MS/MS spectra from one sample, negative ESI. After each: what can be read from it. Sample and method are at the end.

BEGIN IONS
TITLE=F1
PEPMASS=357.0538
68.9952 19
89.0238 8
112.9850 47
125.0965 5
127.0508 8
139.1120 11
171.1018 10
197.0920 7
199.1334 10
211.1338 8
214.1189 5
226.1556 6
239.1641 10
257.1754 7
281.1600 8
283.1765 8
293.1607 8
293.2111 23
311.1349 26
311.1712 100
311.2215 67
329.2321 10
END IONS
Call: Unknown. The spectrum may be mixed. RT 1.7 min. Energy setting: 35.

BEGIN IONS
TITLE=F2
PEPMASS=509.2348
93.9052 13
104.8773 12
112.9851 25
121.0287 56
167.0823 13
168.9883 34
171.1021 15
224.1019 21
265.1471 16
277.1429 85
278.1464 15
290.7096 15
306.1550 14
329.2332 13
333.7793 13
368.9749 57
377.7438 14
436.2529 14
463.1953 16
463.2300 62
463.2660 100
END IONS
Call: Neutral losses: C8H13NO5 to 306.1550. RT 1.7 min. Energy setting: 35.

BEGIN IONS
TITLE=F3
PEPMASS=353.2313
68.9952 6
69.0341 3 C4H5O-
85.0288 7 C4H5O2-
112.9849 15
127.0759 6 C7H11O2-
129.0912 3 C7H13O2-
139.1117 5 C9H15O-
151.1124 3 C10H15O-
153.0661 14
155.0713 4
167.1068 24 C10H15O2-
171.1016 3 C9H15O3-
183.1015 3 C10H15O3-
197.1177 6 C11H17O3-
209.1175 3 C12H17O3-
223.1331 3 C13H19O3-
235.1325 4 C14H19O3-
277.1310 3
307.1903 7 C18H27O4-
317.2102 6 C20H29O3-
335.2211 8 C20H31O4-
353.2318 100 C20H33O5- precursor
END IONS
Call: Ion C20H33O5-, likely [M-H]- of C20H34O5; structure open. RT 1.7 min. Energy setting: 35.

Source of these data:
Sample origin: Homo sapiens
Mass spectrometer: Obitrap ID-X Tribrid
Run details: clinical group: deceased body donor; decomposition stage: Fresh; material: tibial bone; time: 2-10 days (fresh, pre-placement); method: HILIC, negative ESI, metabolomics
Title: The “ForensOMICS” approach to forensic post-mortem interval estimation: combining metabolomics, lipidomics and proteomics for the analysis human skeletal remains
